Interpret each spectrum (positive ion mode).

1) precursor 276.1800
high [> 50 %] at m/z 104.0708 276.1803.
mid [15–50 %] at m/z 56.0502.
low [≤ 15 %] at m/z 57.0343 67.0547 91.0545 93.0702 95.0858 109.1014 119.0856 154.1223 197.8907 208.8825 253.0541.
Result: Ion C13H26NO5+, likely [M+H]+ of C13H25NO5; structure open. This scan alone may not settle the call. Estimated probability 0.89. RT 2.9 min.
Annotated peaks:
  56.0502: C3H6N+
  57.0343: C3H5O+
  67.0547: C5H7+
  95.0858: C7H11+
  104.0708: C4H10NO2+
  109.1014: C8H13+
  119.0856: C9H11+
  154.1223: C9H16NO+
  276.1803: C13H26NO5+ (precursor)
Ranked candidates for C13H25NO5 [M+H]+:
  3-hydroxydecanoyl serine, CCCCCCCC(O)CC(=O)NC(CO)C(=O)O (19%)
  other (81%)

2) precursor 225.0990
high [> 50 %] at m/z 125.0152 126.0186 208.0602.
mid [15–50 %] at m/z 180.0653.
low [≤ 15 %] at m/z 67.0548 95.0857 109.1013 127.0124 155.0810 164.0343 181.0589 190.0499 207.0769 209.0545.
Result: Fragments with one fitting formula: 109.1013 C8H13+, 95.0857 C7H11+, 67.0548 C5H7+. RT 3.0 min.

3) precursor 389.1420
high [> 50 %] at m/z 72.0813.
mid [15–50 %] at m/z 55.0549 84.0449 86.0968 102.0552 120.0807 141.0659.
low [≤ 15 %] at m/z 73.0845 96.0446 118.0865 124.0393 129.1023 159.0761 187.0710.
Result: Fragments with one fitting formula: 118.0865 C5H12NO2+, 102.0552 C4H8NO2+, 86.0968 C5H12N+, 84.0449 C4H6NO+, 72.0813 C4H10N+, 55.0549 C4H7+. RT 3.6 min.

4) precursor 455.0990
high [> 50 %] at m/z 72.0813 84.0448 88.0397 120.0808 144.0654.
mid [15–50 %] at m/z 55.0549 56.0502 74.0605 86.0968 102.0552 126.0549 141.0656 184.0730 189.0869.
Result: Fragments with one fitting formula: 102.0552 C4H8NO2+, 88.0397 C3H6NO2+, 86.0968 C5H12N+, 84.0448 C4H6NO+, 74.0605 C3H8NO+, 72.0813 C4H10N+, 56.0502 C3H6N+, 55.0549 C4H7+. RT 3.6 min.

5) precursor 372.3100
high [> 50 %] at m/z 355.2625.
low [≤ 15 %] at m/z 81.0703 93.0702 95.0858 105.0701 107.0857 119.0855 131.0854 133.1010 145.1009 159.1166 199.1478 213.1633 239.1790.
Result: The ion is C21H42NO4+. This scan alone may not settle the call. Some main peaks are unassigned, so the spectrum may be mixed. RT 5.1 min.

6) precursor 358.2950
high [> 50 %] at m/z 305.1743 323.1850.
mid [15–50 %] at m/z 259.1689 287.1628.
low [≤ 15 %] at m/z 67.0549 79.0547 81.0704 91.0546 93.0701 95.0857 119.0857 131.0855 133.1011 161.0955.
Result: Ion formula probably C20H40NO4+. This scan alone may not settle the call. Some main peaks are unassigned, so the spectrum may be mixed. RT 5.1 min.

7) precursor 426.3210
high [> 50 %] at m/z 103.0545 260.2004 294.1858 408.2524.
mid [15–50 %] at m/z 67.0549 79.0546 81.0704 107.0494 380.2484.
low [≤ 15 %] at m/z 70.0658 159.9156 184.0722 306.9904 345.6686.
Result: The ion is C24H44NO5+. This scan alone may not settle the call. Estimated probability 0.97. RT 5.2 min.
Annotated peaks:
  67.0549: C5H7+
  79.0546: C6H7+
  81.0704: C6H9+
  103.0545: C8H7+
  107.0494: C7H7O+

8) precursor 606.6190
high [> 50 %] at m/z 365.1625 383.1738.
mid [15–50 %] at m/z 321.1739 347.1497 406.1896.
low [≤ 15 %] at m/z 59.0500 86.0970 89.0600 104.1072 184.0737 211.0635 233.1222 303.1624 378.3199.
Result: Fragments with one fitting formula: 89.0600 C4H9O2+, 59.0500 C3H7O+. RT 5.7 min.

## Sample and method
Organism: Papio
Instrument: Q Exactive
Preparation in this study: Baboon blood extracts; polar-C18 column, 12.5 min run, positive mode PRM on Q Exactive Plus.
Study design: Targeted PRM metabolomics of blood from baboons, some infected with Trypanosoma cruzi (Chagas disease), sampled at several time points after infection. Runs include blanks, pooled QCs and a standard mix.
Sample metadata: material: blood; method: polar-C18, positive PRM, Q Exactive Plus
Dataset: Massive UTEP BB Pos PRM 04192019
Repository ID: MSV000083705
